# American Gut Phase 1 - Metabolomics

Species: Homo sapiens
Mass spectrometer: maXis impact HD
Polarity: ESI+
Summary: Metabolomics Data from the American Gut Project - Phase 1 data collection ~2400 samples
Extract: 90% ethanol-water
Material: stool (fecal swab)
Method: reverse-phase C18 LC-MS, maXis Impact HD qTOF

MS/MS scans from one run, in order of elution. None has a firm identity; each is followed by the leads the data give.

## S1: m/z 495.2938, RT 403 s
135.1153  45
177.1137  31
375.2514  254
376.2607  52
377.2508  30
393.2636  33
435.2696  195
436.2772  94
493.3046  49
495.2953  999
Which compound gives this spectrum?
Tentative composition C25H44NaO8+. A better scan would help confirm this.
Assigned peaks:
  m/z 376.2607 C23H36O4+•
  m/z 377.2508 C19H37O7+ (loss of C6H7NaO)
  m/z 393.2636 C23H37O5+ (loss of C2H7NaO3)
  m/z 435.2696 C23H40NaO6+ (loss of C2H4O2)
  m/z 495.2953 precursor

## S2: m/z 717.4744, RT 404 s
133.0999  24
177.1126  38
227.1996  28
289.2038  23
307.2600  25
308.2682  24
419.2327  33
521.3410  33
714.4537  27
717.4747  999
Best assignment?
Tentative composition C38H69O12+. A better scan would help confirm this.

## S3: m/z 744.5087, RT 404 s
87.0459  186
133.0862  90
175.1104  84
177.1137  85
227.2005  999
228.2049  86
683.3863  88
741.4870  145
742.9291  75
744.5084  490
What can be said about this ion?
Tentatively CCCCCCCCCCCC(=O)OCCOCCOCCOCCOCCOCCOCCOCCOCCOCCOCCOC(C)=O or a related isomer (C36H70O14, [M+NH4]+). A better scan would help confirm this.
Candidates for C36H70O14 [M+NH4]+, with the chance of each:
  0.66 CCCCCCCCCCCC(=O)OCCOCCOCCOCCOCCOCCOCCOCCOCCOCCOCCOC(C)=O
  0.34 something else
Assigned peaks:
  m/z 175.1104 C12H15O+
  m/z 227.2005 C14H27O2+
  m/z 744.5084 precursor

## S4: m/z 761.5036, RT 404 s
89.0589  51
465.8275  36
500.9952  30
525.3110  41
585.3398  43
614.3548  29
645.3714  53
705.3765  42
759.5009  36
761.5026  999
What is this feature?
Tentative composition C40H73O13+. A better scan would help confirm this.

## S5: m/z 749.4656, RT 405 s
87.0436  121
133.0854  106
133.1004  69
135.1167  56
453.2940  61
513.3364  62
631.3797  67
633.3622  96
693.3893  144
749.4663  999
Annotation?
Tentative composition C36H70NaO14+. This ion alone may not settle the call.

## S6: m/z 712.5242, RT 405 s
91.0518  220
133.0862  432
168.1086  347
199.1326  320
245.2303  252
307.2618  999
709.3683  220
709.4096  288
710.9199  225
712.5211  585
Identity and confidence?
Tentative composition C36H74NO12+. A better scan would help confirm this.

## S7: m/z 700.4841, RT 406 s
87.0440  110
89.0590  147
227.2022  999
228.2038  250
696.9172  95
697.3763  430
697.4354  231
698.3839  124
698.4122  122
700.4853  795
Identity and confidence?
The ion is C34H70NO13+. A better scan would help confirm this.

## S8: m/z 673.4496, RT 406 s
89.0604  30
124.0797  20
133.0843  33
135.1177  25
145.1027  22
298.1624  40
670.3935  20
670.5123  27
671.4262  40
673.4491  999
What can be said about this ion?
Tentative composition C36H65O11+. A better scan would help confirm this.

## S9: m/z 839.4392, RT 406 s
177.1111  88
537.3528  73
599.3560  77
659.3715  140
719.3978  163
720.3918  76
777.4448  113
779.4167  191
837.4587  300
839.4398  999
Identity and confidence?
Tentative composition C41H68NaO16+.
Assigned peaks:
  m/z 177.1111 C8H17O4+
  m/z 537.3528 C32H50NaO5+
  m/z 599.3560 C33H52NaO8+
  m/z 659.3715 C35H56NaO10+ (loss of C6H12O6)
  m/z 779.4167 C39H64NaO14+ (loss of C2H4O2)
  m/z 839.4398 precursor

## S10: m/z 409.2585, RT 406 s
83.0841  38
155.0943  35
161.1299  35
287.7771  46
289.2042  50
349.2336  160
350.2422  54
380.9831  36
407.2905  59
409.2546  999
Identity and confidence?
Tentative composition C21H38NaO6+. A better scan would help confirm this.

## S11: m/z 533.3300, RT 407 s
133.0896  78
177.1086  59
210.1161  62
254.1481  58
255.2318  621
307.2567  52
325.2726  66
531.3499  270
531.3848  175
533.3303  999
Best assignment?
Tentative composition C27H49O10+. This spectrum alone may not be enough to confirm it.
Assigned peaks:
  m/z 255.2318 C16H31O2+
  m/z 325.2726 C20H37O3+
  m/z 533.3303 precursor

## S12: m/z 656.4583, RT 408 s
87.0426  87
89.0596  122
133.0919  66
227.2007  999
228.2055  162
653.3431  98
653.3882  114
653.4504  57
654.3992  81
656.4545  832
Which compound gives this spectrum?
[M+NH4]+ of C32H62O12; probably CCCCCCCCCCCC(=O)OCCOCCOCCOCCOCCOCCOCCOCCOCCOC(C)=O or a near isomer. A better scan would help confirm this.
Candidates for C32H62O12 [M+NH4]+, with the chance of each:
  0.75 CCCCCCCCCCCC(=O)OCCOCCOCCOCCOCCOCCOCCOCCOCCOC(C)=O
  0.25 something else
Assigned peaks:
  m/z 89.0596 C4H9O2+
  m/z 227.2007 C14H27O2+
  m/z 656.4545 precursor

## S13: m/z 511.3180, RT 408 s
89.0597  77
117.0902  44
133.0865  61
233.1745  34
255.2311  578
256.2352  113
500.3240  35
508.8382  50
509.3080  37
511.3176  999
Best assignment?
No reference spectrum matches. No formula scored well. Small ions: 89.0597 C4H9O2+.

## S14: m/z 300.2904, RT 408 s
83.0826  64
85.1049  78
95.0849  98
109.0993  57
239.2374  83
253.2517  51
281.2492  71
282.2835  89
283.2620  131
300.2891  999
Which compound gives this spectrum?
The ion is C18H38NO2+.

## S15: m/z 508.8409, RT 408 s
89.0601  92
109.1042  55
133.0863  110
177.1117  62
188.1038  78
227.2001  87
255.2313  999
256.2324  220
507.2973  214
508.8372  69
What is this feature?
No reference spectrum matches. No formula scored well. Small ions: 89.0601 C4H9O2+.

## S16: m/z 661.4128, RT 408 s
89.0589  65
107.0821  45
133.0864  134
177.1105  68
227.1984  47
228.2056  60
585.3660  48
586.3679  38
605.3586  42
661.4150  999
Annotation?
The ion is C32H62NaO12+. A better scan would help confirm this.

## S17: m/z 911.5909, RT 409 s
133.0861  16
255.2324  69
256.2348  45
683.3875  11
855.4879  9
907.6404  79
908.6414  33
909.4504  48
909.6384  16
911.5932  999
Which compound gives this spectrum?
Tentative composition C44H88NaO17+.

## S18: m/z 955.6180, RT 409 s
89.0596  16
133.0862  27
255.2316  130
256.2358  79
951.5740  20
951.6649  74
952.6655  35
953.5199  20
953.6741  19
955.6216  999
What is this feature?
The ion is C46H92NaO18+. This ion alone may not settle the call.

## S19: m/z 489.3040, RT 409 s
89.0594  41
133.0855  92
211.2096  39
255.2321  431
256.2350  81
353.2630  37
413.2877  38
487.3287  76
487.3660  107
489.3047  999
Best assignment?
Tentative composition C25H45O9+. This spectrum alone may not be enough to confirm it.
Assigned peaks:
  m/z 89.0594 C4H9O2+
  m/z 255.2321 C16H31O2+
  m/z 413.2877 C23H41O6+ (loss of C2H4O3)
  m/z 489.3047 precursor

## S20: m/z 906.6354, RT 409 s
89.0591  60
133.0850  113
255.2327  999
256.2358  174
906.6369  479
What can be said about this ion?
[M+NH4]+ of C44H88O17; probably CCCCCCCCCCCCCC(=O)OCCOCCOCCOCCOCCOCCOCCOCCOCCOCCOCCOCCOCCOCCOCCO or a near isomer. Likely class: Fatty Acyls.
Candidates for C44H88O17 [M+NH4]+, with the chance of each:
  0.77 CCCCCCCCCCCCCC(=O)OCCOCCOCCOCCOCCOCCOCCOCCOCCOCCOCCOCCOCCOCCOCCO
  0.23 something else
Assigned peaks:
  m/z 89.0591 C4H9O2+
  m/z 255.2327 C16H31O2+
  m/z 906.6369 precursor

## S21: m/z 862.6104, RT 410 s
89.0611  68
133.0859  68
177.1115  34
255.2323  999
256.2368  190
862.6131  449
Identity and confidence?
[M+NH4]+ of C42H84O16; probably CCCCCCCCCCCCCC(=O)OCCOCCOCCOCCOCCOCCOCCOCCOCCOCCOCCOCCOCCOCCO or a near isomer.
Candidates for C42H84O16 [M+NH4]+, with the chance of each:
  0.78 CCCCCCCCCCCCCC(=O)OCCOCCOCCOCCOCCOCCOCCOCCOCCOCCOCCOCCOCCOCCO
  0.22 something else
Assigned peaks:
  m/z 255.2323 C16H31O2+
  m/z 862.6131 precursor

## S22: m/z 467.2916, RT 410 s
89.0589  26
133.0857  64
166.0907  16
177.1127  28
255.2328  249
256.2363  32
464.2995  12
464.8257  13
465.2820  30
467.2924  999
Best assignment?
Tentative composition C28H39N2O4+. A better scan would help confirm this.
Assigned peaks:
  m/z 255.2328 C16H31O2+
  m/z 467.2924 precursor

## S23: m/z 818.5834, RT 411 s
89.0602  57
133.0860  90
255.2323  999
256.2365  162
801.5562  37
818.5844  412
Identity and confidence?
[M+NH4]+ of C40H80O15; probably CCCCCCCCCCCCCC(=O)OCCOCCOCCOCCOCCOCCOCCOCCOCCOCCOCCOCCOCCO or a near isomer.
Candidates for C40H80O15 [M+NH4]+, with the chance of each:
  0.78 CCCCCCCCCCCCCC(=O)OCCOCCOCCOCCOCCOCCOCCOCCOCCOCCOCCOCCOCCO
  0.22 something else
Assigned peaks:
  m/z 89.0602 C4H9O2+
  m/z 255.2323 C16H31O2+
  m/z 818.5844 precursor

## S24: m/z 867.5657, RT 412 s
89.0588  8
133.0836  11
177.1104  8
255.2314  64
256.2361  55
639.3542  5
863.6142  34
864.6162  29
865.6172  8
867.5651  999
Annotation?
Tentative composition C42H84NaO16+. This ion alone may not settle the call.

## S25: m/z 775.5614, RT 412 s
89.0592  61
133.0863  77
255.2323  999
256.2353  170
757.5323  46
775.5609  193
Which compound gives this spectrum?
Tentative composition C39H81O14+. The selected precursor is its M+2 isotope peak.

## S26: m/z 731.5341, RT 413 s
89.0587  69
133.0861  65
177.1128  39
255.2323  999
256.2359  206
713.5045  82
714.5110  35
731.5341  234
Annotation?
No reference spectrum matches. No formula scored well. Small ions: 89.0587 C4H9O2+.

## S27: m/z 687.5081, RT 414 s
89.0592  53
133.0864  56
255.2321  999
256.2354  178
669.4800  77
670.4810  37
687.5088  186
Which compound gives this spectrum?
Tentative composition C35H73O12+. The selected precursor is its M+2 isotope peak.

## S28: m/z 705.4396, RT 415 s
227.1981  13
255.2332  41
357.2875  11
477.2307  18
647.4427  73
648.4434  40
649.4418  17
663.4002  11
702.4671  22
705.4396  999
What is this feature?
Tentative composition C34H66NaO13+. A better scan would help confirm this.

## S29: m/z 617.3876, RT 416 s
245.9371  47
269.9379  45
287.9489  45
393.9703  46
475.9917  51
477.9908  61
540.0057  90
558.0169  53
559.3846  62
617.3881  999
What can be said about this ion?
Tentative composition C30H58NaO11+. A better scan would help confirm this.

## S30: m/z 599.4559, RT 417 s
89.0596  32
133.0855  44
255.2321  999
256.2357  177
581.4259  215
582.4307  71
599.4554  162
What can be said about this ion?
Tentative composition C31H65O10+. The selected precursor is its M+2 isotope peak.
